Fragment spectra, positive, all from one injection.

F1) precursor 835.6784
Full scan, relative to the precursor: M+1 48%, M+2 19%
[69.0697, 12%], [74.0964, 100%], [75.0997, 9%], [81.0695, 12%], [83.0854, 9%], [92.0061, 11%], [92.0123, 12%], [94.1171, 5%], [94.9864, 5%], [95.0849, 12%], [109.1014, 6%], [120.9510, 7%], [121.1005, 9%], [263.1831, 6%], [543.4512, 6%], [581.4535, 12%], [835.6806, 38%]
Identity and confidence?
The ion is C52H92NaO6+. Another ion of the same compound would help confirm this. Some main peaks are unassigned, so the spectrum may be mixed. RT = 24.0 min Collision energy 30.

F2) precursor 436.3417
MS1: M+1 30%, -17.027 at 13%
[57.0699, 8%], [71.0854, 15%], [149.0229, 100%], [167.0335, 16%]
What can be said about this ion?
Ion C26H46NO4+, likely [M+NH4]+ of C26H42O4; structure open. Class: Benzene and substituted derivatives. RT = 24.0 min Collision energy 30.
Chance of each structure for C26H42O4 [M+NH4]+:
  Dinonyl phthalate, CCCCCCCCCOC(=O)c1ccccc1C(=O)OCCCCCCCCC, p=0.11
  Octyl decyl phthalate, CCCCCCCCCCOC(=O)c1ccccc1C(=O)OCCCCCCCC, p=0.05
  1-O-heptyl 2-O-undecyl benzene-1,2-dicarboxylate, CCCCCCCCCCCOC(=O)c1ccccc1C(=O)OCCCCCCC, p=0.04
  bis(2-ethylheptyl) benzene-1,2-dicarboxylate, CCCCCC(CC)COC(=O)c1ccccc1C(=O)OCC(CC)CCCCC, p=0.03
  not listed, p=0.77
Annotated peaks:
  167.0335 C8H7O4+
  149.0229 C8H5O3+
  71.0854 C5H11+
  57.0699 C4H9+

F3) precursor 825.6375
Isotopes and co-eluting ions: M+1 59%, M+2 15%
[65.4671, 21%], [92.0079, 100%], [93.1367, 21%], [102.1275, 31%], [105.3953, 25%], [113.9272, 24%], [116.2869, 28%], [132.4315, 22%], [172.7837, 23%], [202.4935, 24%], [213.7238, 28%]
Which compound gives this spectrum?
The ion is C50H90KO6+. Another ion of the same compound would help confirm this. Some main peaks are unassigned, so the spectrum may be mixed. RT = 24.0 min Collision energy 30.

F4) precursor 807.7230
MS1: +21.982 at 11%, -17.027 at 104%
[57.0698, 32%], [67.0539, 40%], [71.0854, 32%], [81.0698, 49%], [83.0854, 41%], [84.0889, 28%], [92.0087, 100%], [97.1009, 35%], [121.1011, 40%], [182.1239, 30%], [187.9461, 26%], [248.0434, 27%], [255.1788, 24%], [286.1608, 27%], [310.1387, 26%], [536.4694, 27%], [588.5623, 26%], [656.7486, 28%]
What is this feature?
Best ion formula, uncertain: C50H96NO6+. The selected precursor is its M+1 isotope peak. RT = 24.0 min Collision energy 30.

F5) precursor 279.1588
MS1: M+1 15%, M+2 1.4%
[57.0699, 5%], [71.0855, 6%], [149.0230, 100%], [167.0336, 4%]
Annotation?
Tentatively MEHP, CCCCC(CC)COC(=O)c1ccccc1C(=O)O (C16H22O4, [M+H]+). Class: Benzene and substituted derivatives. RT = 24.0 min Collision energy 30.
Chance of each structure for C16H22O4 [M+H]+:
  MEHP, CCCCC(CC)COC(=O)c1ccccc1C(=O)O, p=0.67
  Octyl hydrogen phthalate, CCCCCCCCOC(=O)c1ccccc1C(=O)O, p=0.04
  not listed, p=0.29
Annotated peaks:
  149.0230 C8H5O3+
  71.0855 C5H11+
  57.0699 C4H9+

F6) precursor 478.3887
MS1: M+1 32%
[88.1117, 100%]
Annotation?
Best ion formula, uncertain: C29H52NO4+. RT = 24.0 min Collision energy 30.
Annotated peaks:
  88.1117 C5H14N+

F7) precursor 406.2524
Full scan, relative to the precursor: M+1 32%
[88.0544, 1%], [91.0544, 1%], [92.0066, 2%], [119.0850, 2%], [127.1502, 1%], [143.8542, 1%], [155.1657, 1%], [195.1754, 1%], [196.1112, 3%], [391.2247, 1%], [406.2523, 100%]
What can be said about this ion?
Tentatively diAMS, CC(C)(c1ccccc1)c1ccc(Nc2ccc(C(C)(C)c3ccccc3)cc2)cc1 (C30H31N, [M+H]+). Class: Benzene and substituted derivatives. RT = 24.0 min Collision energy 30.
Chance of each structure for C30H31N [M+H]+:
  diAMS, CC(C)(c1ccccc1)c1ccc(Nc2ccc(C(C)(C)c3ccccc3)cc2)cc1, p=0.67
  not listed, p=0.33
Annotated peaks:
  406.2523 precursor
  196.1112 C14H14N+
  119.0850 C9H11+
  91.0544 C7H7+

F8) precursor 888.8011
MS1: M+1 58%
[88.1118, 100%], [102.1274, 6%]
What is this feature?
Best ion formula, uncertain: C56H106NO6+. RT = 24.1 min Collision energy 30.

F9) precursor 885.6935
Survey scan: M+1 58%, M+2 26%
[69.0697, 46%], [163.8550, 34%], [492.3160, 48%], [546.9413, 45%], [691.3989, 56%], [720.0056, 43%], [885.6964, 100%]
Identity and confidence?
The ion is C56H94NaO6+. Another ion of the same compound would help confirm this. Some main peaks are unassigned, so the spectrum may be mixed. RT = 24.1 min Collision energy 30.

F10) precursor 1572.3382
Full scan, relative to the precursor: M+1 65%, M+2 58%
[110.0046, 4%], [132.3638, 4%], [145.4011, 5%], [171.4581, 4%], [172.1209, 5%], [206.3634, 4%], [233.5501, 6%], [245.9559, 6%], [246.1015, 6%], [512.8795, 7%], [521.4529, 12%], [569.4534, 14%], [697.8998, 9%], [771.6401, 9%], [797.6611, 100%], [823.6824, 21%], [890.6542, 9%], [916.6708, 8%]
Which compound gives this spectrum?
The ion is C98H180NaO12+. Another ion of the same compound would help confirm this. Some main peaks are unassigned, so the spectrum may be mixed. RT = 24.1 min Collision energy 30.

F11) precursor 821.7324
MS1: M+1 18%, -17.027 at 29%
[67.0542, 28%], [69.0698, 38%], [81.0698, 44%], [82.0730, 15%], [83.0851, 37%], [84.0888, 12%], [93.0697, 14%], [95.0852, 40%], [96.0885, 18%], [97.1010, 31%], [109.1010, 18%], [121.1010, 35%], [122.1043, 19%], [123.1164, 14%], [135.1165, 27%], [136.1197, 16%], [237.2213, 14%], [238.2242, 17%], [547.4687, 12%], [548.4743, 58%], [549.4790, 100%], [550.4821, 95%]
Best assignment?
Best ion formula, uncertain: C50H97N2O6+. Another ion of the same compound would help confirm this. RT = 24.1 min Collision energy 30.
Annotated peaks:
  550.4821 C34H64NO4+
  547.4687 C30H63N2O6+
  237.2213 C16H29O+
  135.1165 C10H15+
  123.1164 C9H15+
  121.1010 C9H13+
  109.1010 C8H13+
  97.1010 C7H13+
  95.0852 C7H11+
  93.0697 C7H9+
  83.0851 C6H11+
  81.0698 C6H9+
  69.0698 C5H9+
  67.0542 C5H7+

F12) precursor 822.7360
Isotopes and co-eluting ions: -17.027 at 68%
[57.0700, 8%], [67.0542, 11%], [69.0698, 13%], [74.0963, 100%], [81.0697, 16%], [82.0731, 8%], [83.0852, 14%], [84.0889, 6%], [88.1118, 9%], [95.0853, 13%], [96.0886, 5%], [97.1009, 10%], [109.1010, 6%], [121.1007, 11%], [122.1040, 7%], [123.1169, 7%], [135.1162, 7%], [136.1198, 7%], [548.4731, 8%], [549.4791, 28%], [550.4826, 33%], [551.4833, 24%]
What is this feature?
Small ions: 135.1162 C10H15+, 123.1169 C9H15+, 121.1007 C9H13+, 109.1010 C8H13+, 97.1009 C7H13+, 95.0853 C7H11+, 88.1118 C5H14N+, 83.0852 C6H11+, 81.0697 C6H9+, 74.0963 C4H12N+, 69.0698 C5H9+, 67.0542 C5H7+, 57.0700 C4H9+. RT = 24.1 min Collision energy 30.

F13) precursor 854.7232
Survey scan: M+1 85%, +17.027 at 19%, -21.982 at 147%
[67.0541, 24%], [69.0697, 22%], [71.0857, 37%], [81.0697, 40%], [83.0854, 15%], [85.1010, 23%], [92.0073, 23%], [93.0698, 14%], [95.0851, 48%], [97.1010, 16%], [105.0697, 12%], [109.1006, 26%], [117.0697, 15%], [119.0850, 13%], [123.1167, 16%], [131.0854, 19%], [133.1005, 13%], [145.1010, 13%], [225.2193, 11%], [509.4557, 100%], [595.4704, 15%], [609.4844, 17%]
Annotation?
Best ion formula, uncertain: C54H96NO6+. RT = 24.1 min Collision energy 30.
Annotated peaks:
  609.4844 C40H65O4+
  595.4704 C39H63O4+
  509.4557 C32H61O4+
  145.1010 C11H13+
  133.1005 C10H13+
  131.0854 C10H11+
  123.1167 C9H15+
  119.0850 C9H11+
  117.0697 C9H9+
  109.1006 C8H13+
  105.0697 C8H9+
  97.1010 C7H13+
  95.0851 C7H11+
  93.0698 C7H9+
  85.1010 C6H13+
  83.0854 C6H11+
  81.0697 C6H9+
  71.0857 C5H11+
  69.0697 C5H9+
  67.0541 C5H7+

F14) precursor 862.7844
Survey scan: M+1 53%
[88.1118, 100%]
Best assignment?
Best ion formula, uncertain: C54H104NO6+. RT = 24.1 min Collision energy 30.

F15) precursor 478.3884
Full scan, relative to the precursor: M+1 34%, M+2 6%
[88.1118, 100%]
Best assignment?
Best ion formula, uncertain: C29H52NO4+. A better scan would help confirm this. RT = 24.1 min Collision energy 30.
Annotated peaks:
  88.1118 C5H14N+

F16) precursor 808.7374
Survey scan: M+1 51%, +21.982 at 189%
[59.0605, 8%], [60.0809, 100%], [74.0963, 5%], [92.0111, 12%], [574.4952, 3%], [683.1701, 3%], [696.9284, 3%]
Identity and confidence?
The ion is C50H98NO6+. A better scan would help confirm this. RT = 24.1 min Collision energy 30.
Annotated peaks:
  74.0963 C4H12N+
  60.0809 C3H10N+

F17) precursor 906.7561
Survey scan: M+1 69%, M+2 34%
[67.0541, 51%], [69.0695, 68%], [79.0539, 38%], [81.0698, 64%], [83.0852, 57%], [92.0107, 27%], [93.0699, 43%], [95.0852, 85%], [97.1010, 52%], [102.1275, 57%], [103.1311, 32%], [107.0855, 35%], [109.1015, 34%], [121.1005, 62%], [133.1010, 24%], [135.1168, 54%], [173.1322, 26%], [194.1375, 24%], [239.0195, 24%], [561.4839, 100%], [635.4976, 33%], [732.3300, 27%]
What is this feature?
The ion is C58H100NO6+. RT = 24.1 min Collision energy 30.
Annotated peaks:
  194.1375 C8H20NO4+
  173.1322 C13H17+
  135.1168 C10H15+
  133.1010 C10H13+
  121.1005 C9H13+
  109.1015 C8H13+
  107.0855 C8H11+
  97.1010 C7H13+
  95.0852 C7H11+
  93.0699 C7H9+
  83.0852 C6H11+
  81.0698 C6H9+
  79.0539 C6H7+
  69.0695 C5H9+
  67.0541 C5H7+

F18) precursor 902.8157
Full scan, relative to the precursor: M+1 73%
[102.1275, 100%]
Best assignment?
The ion is C57H108NO6+. RT = 24.1 min Collision energy 30.

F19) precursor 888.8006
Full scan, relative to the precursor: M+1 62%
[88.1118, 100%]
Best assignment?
Best ion formula, uncertain: C56H106NO6+. RT = 24.2 min Collision energy 30.

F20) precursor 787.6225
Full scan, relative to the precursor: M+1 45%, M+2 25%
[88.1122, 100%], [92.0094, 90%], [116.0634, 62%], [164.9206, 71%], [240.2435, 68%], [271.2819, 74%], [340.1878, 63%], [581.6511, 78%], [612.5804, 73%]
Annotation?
Best ion formula, uncertain: C47H88KO6+. Another ion of the same compound would help confirm this. RT = 24.2 min Collision energy 30.

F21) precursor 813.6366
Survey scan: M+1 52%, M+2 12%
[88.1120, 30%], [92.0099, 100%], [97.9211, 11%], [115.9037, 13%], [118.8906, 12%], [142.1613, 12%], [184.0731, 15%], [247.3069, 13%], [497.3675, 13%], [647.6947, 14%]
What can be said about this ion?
Best ion formula, uncertain: C49H90KO6+. Another ion of the same compound would help confirm this. Some main peaks are unassigned, so the spectrum may be mixed. RT = 24.2 min Collision energy 30.

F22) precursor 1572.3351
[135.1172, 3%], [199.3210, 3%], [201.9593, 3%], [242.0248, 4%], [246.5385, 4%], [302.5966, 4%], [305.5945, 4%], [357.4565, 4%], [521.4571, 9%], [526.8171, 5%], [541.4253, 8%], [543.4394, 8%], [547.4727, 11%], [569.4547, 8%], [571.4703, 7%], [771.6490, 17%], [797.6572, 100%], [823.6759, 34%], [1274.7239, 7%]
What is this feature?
The ion is C98H180NaO12+. Another ion of the same compound would help confirm this. Some main peaks are unassigned, so the spectrum may be mixed. RT = 24.2 min Collision energy 30.

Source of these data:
Sample origin: Mus musculus
Mass spectrometer: Thermo Q Exactive Orbitrap
Sample metadata: time: 96 h; genotype: wild type; material: differentiated adipocytes (cultured cells); strain: 3T3-L1; treatment: odd-chain fatty acid mix (FA 15:0, FA 17:0); dose: 100 uM
Study: Quantifying acyl-chain diversity in isobaric compound lipids containing monomethyl branched-chain fatty acids
Accession: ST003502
